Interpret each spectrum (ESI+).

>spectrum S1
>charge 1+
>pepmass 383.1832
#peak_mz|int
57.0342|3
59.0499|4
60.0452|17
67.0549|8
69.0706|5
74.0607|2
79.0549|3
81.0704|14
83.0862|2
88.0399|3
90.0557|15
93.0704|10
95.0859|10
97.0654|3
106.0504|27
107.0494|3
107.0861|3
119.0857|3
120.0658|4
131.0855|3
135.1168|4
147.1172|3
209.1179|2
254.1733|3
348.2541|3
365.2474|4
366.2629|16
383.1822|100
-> Small ions: 147.1172 C11H15+, 120.0658 C4H10NO3+, 119.0857 C9H11+, 107.0861 C8H11+, 107.0494 C7H7O+, 106.0504 C3H8NO3+, 97.0654 C6H9O+, 95.0859 C7H11+, 93.0704 C7H9+, 90.0557 C3H8NO2+, 88.0399 C3H6NO2+, 83.0862 C6H11+, 81.0704 C6H9+, 79.0549 C6H7+, 74.0607 C3H8NO+, 69.0706 C5H9+, 67.0549 C5H7+, 57.0342 C3H5O+. Elutes at 15.5 min.

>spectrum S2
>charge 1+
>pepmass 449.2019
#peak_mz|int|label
69.0343|100|C4H5O+
70.0377|4|
87.0447|22|C4H7O2+
105.0552|4|C4H9O3+
155.0706|19|C8H11O3+
173.0812|8|C8H13O4+
191.0918|5|C8H15O5+
241.1076|4|
259.1181|10|C12H19O6+
277.1282|6|
-> [M+H]+ of C20H32O11, probably CC(O)CC(=O)OC(C)CC(=O)OC(C)CC(=O)OC(C)CC(=O)OC(C)CC(=O)O. Elutes at 15.5 min.
Chance of each structure for C20H32O11 [M+H]+: CC(O)CC(=O)OC(C)CC(=O)OC(C)CC(=O)OC(C)CC(=O)OC(C)CC(=O)O: 0.76; none of these: 0.24

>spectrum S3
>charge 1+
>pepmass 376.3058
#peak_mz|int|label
67.0549|15|C5H7+
69.0705|12|C5H9+
79.0548|6|C6H7+
81.0706|27|C6H9+
91.0548|5|C7H7+
93.0705|21|C7H9+
95.0862|20|C7H11+
99.0810|15|C6H11O+
106.0504|5|
107.0859|11|C8H11+
109.1015|4|C8H13+
113.0965|6|C7H13O+
119.0858|6|C9H11+
121.1012|13|C9H13+
133.1012|11|C10H13+
135.1171|12|C10H15+
137.0602|10|C8H9O2+
147.1169|5|C11H15+
203.1272|4|
277.2169|53|C18H29O2+
278.2207|19|
295.2271|100|C18H31O3+
296.2314|29|
313.2380|32|C18H33O4+
314.2400|5|
331.2483|50|C18H35O5+
332.2527|9|
376.3062|5|C20H42NO5+ (precursor)
-> Best ion formula, uncertain: C20H42NO5+. Elutes at 15.6 min.

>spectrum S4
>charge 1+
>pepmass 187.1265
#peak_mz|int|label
55.0549|5|C4H7+
67.0549|4|
69.0343|6|
80.0500|5|C5H6N+
81.0342|23|
81.0704|7|C6H9+
83.0862|27|C6H11+
85.0288|5|
88.0222|100|C3H6NS+
89.0254|4|
91.0547|3|
105.0485|5|C3H9N2S+
110.0603|5|
128.0709|8|
129.0700|3|
131.0857|5|
145.1016|8|
160.0754|4|
169.0975|4|
170.0816|10|
187.1266|36|C9H19N2S+ (precursor)
-> [M+H]+ of C9H18N2S; a weak lead is 3-cyclohexyl-1,1-dimethylthiourea, CN(C)C(=S)NC1CCCCC1 or something close to it. Elutes at 15.6 min.
Chance of each structure for C9H18N2S [M+H]+: 3-cyclohexyl-1,1-dimethylthiourea, CN(C)C(=S)NC1CCCCC1: 0.34; none of these: 0.66

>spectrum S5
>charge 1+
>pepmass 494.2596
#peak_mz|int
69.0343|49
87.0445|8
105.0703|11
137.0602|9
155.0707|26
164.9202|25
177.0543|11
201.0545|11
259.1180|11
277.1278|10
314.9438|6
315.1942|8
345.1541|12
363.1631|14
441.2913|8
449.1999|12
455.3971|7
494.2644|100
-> Best ion formula, uncertain: C22H40NO11+. This scan alone may not settle the call. Elutes at 15.6 min.

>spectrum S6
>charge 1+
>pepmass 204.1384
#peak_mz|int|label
57.0707|15|C4H9+
69.0343|28|C4H5O+
81.0342|31|C5H5O+
81.0703|12|C6H9+
85.0290|60|
93.0704|17|C7H9+
95.0861|15|C7H11+
97.0290|56|
99.0447|17|
103.0548|14|C8H7+
105.0704|100|C8H9+
106.0735|13|
107.0858|13|C8H11+
109.0288|22|
115.0547|33|C9H7+
117.0702|47|C9H9+
121.1015|21|C9H13+
122.0965|17|C8H12N+
126.0550|19|
127.0395|29|
144.0659|16|
145.0651|98|C10H9O+
145.1012|11|C11H13+
149.0236|100|
173.0600|83|
187.0874|18|
187.1488|16|
204.1382|49|C13H18NO+ (precursor)
-> C13H18NO+; most likely C13H17NO as [M+H]+. No structure assigned. Elutes at 15.6 min.

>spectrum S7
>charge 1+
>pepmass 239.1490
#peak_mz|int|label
55.0550|12|C4H7+
67.0550|21|C5H7+
69.0706|25|C5H9+
71.0498|11|C4H7O+
71.0861|9|C5H11+
79.0551|17|C6H7+
81.0707|27|C6H9+
83.0861|14|C6H11+
89.0604|100|C4H9O2+
91.0546|13|C7H7+
93.0702|13|C7H9+
95.0495|9|C6H7O+
95.0862|39|C7H11+
97.0654|14|C6H9O+
97.1017|10|C7H13+
105.0703|12|C8H9+
107.0859|14|C8H11+
109.1015|17|C8H13+
119.0860|17|C9H11+
121.1015|11|C9H13+
123.0806|12|C8H11O+
133.0862|34|C6H13O3+
133.1017|11|
161.1325|10|
175.1483|14|
193.1587|12|
195.1385|10|
221.1532|28|
-> Best ion formula, uncertain: C10H23O6+. Elutes at 15.6 min.

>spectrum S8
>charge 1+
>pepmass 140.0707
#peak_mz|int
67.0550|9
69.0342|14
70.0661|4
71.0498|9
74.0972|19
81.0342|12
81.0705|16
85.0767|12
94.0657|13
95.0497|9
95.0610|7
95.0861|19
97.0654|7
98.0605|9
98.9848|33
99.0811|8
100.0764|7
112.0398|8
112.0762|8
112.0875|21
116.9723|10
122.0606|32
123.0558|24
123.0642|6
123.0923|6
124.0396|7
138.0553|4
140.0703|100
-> Composition C7H10NO2+; not identified further. Elutes at 15.6 min.

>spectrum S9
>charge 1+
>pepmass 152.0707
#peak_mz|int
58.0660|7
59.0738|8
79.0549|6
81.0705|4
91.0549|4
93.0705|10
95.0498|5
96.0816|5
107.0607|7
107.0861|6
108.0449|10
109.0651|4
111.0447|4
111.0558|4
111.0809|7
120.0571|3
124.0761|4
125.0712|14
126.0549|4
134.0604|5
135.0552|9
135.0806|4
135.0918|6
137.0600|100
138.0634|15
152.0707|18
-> Composition C8H10NO2+; not identified further. Possibly formed in the source. Elutes at 15.6 min.

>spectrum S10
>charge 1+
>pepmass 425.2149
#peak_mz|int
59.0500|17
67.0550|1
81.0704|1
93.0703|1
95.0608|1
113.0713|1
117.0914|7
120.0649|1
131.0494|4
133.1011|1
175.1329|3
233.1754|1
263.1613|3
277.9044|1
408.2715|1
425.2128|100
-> Small ions: 131.0494 C9H7O+, 117.0914 C6H13O2+, 113.0713 C5H9N2O+, 95.0608 C5H7N2+. Elutes at 15.6 min.

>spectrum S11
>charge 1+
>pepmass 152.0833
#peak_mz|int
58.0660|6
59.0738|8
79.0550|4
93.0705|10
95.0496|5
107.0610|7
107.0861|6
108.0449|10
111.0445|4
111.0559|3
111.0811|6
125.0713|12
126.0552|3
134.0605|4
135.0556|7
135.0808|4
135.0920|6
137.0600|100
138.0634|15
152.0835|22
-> Best ion formula, uncertain: C7H10N3O+. Some main peaks are unassigned, so the spectrum may be mixed. Elutes at 15.6 min.

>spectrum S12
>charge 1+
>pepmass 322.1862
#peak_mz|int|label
69.0705|24|C5H9+
79.0548|51|C6H7+
81.0339|16|C5H5O+
81.0705|47|C6H9+
93.0703|47|C7H9+
95.0497|22|C6H7O+
95.0861|62|C7H11+
97.0651|17|C6H9O+
105.0700|18|C8H9+
107.0861|45|C8H11+
109.0651|15|C7H9O+
109.1016|16|C8H13+
111.0443|15|C6H7O2+
111.0810|19|C7H11O+
119.0854|20|C9H11+
121.1019|47|C9H13+
123.0809|21|C8H11O+
125.0965|22|C8H13O+
131.0860|18|C10H11+
133.1013|18|C10H13+
135.0806|19|C9H11O+
137.0601|17|C8H9O2+
161.0596|24|C10H9O2+
277.1785|22|
287.1621|24|
304.1926|57|
305.1414|16|
305.1745|100|
-> Best ion formula, uncertain: C14H28NO7+. The call may need more than this one scan. Elutes at 15.6 min.

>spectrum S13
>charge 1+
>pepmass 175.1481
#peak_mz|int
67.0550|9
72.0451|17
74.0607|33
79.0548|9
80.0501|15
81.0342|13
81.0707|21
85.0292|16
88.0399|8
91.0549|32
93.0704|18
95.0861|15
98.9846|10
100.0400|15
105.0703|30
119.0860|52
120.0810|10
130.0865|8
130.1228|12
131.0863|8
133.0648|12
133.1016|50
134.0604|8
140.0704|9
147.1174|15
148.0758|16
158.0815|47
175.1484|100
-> Neutral losses: C2H4 to 147.1174, C3H6 to 133.1016, C4H8 to 119.0860. Small ions: 147.1174 C11H15+, 133.1016 C10H13+, 131.0863 C10H11+, 119.0860 C9H11+, 105.0703 C8H9+, 95.0861 C7H11+, 93.0704 C7H9+, 91.0549 C7H7+, 81.0707 C6H9+, 79.0548 C6H7+, 67.0550 C5H7+. Elutes at 15.6 min.

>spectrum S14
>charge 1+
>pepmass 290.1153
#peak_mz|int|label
67.0549|5|C5H7+
69.0704|4|C5H9+
79.0549|7|C6H7+
81.0705|10|C6H9+
91.0548|5|C7H7+
93.0706|6|C7H9+
95.0497|5|C6H7O+
95.0861|10|C7H11+
105.0706|7|C8H9+
107.0495|6|C7H7O+
107.0862|7|C8H11+
109.0652|7|C7H9O+
119.0860|7|C9H11+
121.0649|4|C8H9O+
121.1012|5|C9H13+
123.0806|4|C8H11O+
131.0856|5|C10H11+
135.0806|6|C9H11O+
145.1011|4|C11H13+
147.0807|5|C10H11O+
149.0963|4|C10H13O+
161.0963|5|C11H13O+
163.1116|4|C11H15O+
165.0911|4|C10H13O2+
255.1756|3|
272.1291|7|
273.1856|18|
290.1154|100|C17H17NNaO2+ (precursor)
-> Composition C17H17NNaO2+; not identified further. Class: Cinnamic acids and derivatives. This ion alone may not settle the call. Elutes at 15.7 min.

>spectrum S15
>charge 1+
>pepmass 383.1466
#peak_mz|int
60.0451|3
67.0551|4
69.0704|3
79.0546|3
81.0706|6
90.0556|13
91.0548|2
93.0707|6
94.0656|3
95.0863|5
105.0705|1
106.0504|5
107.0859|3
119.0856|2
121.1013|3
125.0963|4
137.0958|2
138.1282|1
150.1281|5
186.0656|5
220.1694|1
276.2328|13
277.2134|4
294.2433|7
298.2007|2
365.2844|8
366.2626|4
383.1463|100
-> C20H24NaO6+; most likely C20H24O6 as [M+Na]+. No structure assigned. Elutes at 15.7 min.

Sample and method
Source: Cyrtopodium glutiniferum
Mass spectrometer: Q Exactive Plus
Preparation in this study: Orchid extracts analysed on a Q Exactive Plus mass spectrometer.
Project: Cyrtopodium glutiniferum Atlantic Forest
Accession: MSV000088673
